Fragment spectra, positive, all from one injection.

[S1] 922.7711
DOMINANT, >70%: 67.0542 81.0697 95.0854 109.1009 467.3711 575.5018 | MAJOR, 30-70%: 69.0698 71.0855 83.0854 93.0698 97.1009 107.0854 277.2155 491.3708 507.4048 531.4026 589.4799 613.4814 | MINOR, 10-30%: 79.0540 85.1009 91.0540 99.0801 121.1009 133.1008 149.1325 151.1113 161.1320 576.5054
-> Fragment formulas: 575.5018 C37H67O4+, 109.1009 C8H13+, 81.0697 C6H9+, 67.0542 C5H7+. Ion formula probably C55H104NO9+. Retention 10.5 min.

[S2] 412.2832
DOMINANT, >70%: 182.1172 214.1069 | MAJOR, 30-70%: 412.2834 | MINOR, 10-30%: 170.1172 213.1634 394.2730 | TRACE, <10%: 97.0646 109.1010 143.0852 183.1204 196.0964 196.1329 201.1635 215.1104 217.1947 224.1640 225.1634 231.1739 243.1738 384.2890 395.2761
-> Neutral losses: H2O to 394.2730. Main product ions: 394.2730 C26H36NO2+, 182.1172 C10H16NO2+, 170.1172 C9H16NO2+. Composition C26H38NO3+; not identified further. Class: Prenol lipids. Confidence 0.99. Retention 10.5 min.

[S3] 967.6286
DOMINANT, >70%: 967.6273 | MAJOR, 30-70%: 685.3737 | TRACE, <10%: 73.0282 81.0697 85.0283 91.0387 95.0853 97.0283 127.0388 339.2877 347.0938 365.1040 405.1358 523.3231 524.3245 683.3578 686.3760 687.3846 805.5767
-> Neutral losses: C6H10O5 to 805.5767. Fragments with one fitting formula: 97.0283 C5H5O2+, 95.0853 C7H11+, 91.0387 C3H7O3+, 85.0283 C4H5O2+. No formula scored well. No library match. Retention 10.5 min.

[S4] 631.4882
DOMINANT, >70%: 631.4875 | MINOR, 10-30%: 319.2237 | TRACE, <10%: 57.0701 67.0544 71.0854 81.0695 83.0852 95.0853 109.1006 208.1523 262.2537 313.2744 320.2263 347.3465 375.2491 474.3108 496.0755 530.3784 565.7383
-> Fragments: 375.2491 C21H36NaO4+, 319.2237 C18H32NaO3+, 95.0853 C7H11+. Ion C37H68NaO6+, likely [M+Na]+ of C37H68O6; structure open. Class: Glycerolipids. Confidence 0.95. Retention 10.6 min.

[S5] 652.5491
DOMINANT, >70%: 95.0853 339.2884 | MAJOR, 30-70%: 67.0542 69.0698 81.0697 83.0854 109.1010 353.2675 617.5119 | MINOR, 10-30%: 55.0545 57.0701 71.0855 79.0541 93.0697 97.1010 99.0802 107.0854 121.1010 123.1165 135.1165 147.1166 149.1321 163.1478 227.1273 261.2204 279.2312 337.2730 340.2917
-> Neutral losses: H2O + NH3 to 617.5119. Main product ions: 339.2884 C21H39O3+, 109.1010 C8H13+, 95.0853 C7H11+, 81.0697 C6H9+, 69.0698 C5H9+, 67.0542 C5H7+. Ion formula probably C39H74NO6+. Retention 10.6 min.

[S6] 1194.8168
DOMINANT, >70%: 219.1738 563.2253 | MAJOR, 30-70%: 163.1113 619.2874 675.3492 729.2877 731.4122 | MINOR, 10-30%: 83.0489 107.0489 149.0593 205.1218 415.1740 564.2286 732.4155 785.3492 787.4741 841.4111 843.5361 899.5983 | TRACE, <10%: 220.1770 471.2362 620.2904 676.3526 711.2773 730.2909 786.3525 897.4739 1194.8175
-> [M+NH4]+ of C73H108O12, probably Antioxidant 1010, CC(C)(C)c1cc(CCC(=O)OCC(COC(=O)CCc2cc(C(C)(C)C)c(O)c(C(C)(C)C)c2)(COC(=O)CCc2cc(C(C)(C)C)c(O)c(C(C)(C)C)c2)COC(=O)CCc2cc(C(C)(C)C)c(O)c(C(C)(C)C)c2)cc(C(C)(C)C)c1O. Confidence 0.84. Retention 10.6 min.
Candidates for C73H108O12 [M+NH4]+, with the chance of each: 84% Antioxidant 1010, CC(C)(C)c1cc(CCC(=O)OCC(COC(=O)CCc2cc(C(C)(C)C)c(O)c(C(C)(C)C)c2)(COC(=O)CCc2cc(C(C)(C)C)c(O)c(C(C)(C)C)c2)COC(=O)CCc2cc(C(C)(C)C)c(O)c(C(C)(C)C)c2)cc(C(C)(C)C)c1O; 16% something else

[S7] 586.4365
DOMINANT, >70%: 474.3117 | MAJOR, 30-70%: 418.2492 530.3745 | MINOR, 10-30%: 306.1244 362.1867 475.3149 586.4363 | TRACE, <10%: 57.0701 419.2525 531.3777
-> Neutral losses: C4H8 to 530.3745. Ion C36H61NO3P+, likely [M+H]+ of C36H60NO3P; structure open. Class: Benzene and substituted derivatives. Confidence 0.83. Retention 10.6 min.
Candidates for C36H60NO3P [M+H]+, with the chance of each: 11% CCCCN(CCCC)P(=O)(Oc1ccc(C(C)(C)C)cc1C(C)(C)C)Oc1ccc(C(C)(C)C)cc1C(C)(C)C (in silico); 3% CC(C)(C)c1cc(C(C)(C)C)c(OP(N)(=O)Oc2c(C(C)(C)C)cc(C(C)(C)C)cc2C(C)(C)C)c(C(C)(C)C)c1 (in silico); 86% something else

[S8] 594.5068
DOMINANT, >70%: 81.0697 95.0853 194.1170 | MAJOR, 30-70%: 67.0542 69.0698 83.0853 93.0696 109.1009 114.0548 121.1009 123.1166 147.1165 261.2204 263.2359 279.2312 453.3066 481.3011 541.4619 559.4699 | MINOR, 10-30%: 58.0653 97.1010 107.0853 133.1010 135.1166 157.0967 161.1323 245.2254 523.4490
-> Neutral losses: H2O + NH3 to 559.4699. Main product ions: 541.4619 C36H61O3+, 194.1170 C11H16NO2+, 109.1009 C8H13+, 95.0853 C7H11+, 81.0697 C6H9+, 67.0542 C5H7+. Ion formula probably C36H68NO5+. Confidence 0.88. Retention 10.7 min.

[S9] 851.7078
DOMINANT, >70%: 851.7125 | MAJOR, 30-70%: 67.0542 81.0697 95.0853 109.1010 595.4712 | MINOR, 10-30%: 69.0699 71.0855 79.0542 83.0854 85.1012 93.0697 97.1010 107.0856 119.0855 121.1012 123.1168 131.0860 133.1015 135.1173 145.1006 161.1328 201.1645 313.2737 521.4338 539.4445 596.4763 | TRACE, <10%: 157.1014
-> Ion formula probably C55H95O6+. Retention 10.7 min.

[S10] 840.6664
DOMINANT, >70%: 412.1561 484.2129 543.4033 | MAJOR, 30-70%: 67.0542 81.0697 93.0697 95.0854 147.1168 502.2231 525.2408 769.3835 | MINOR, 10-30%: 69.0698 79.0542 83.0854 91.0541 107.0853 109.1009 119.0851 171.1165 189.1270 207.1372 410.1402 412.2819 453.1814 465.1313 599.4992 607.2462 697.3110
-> Ion formula probably C52H90NO7+. Another ion of the same compound would help confirm this. Confidence 0.66. Retention 10.7 min.

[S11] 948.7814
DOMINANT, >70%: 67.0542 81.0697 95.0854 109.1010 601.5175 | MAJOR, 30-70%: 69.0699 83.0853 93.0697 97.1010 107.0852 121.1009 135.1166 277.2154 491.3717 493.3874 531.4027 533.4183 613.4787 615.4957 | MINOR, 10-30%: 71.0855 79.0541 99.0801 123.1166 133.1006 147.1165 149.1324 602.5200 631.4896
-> Ion formula probably C57H106NO9+. Another ion of the same compound would help confirm this. Confidence 0.67. Retention 10.7 min.

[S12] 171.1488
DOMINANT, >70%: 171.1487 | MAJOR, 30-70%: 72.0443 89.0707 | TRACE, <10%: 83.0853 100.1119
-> Fragment formulas: 100.1119 C6H14N+, 89.0707 C3H9N2O+, 83.0853 C6H11+, 72.0443 C3H6NO+. Ion C9H19N2O+, likely [M+H]+ of C9H18N2O; structure open. Confidence 0.90. Retention 10.7 min.
Candidates for C9H18N2O [M+H]+, with the chance of each: 28% 3-Cyclohexyl-1,1-dimethylurea, CN(C)C(=O)NC1CCCCC1; 72% something else

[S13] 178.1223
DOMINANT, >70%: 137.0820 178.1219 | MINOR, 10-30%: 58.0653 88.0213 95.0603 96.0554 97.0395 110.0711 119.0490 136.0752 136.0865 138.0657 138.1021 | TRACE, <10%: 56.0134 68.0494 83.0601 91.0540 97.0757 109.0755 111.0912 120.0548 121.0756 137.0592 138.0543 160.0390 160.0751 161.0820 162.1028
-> Neutral losses: C3H6 to 136.0752, C3H9N to 119.0490. Fragments: 136.0752 C8H10NO+, 119.0490 C8H7O+, 58.0653 C3H8N+. Ion formula probably C11H16NO+. Retention 10.7 min.

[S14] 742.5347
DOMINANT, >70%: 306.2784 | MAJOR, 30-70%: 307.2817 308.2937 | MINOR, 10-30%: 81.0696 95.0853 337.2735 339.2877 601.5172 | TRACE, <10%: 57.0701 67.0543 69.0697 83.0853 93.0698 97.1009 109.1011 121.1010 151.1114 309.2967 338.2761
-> Neutral losses: C2H8NO4P to 601.5172. [M+H]+ of C41H76NO8P; a weak lead is LNAPE 18:1/N-18:2, CCCCCC=CCC=CCCCCCCCC(=O)NCCOP(=O)(O)OCC(O)COC(=O)CCCCCCCC=CCCCCCCCC or something close to it. Class: Glycerophospholipids. Confidence 0.56. Retention 10.7 min.
Candidates for C41H76NO8P [M+H]+, with the chance of each: 56% LNAPE 18:1/N-18:2, CCCCCC=CCC=CCCCCCCCC(=O)NCCOP(=O)(O)OCC(O)COC(=O)CCCCCCCC=CCCCCCCCC; 44% something else

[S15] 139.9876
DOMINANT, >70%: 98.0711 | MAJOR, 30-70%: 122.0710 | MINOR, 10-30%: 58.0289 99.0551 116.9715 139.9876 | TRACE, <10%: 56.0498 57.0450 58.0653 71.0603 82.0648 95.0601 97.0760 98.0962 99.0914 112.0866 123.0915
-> No formula scored well. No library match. Retention 10.7 min.

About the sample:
Instrument: Q Exactive
Sample metadata: run type: medium control; material: fungal culture extract; time: 3 weeks; method: C18 reverse phase, positive ESI, Q Exactive; extract: ethyl acetate
Data set: Chemical and Genetic Fungal Diversity
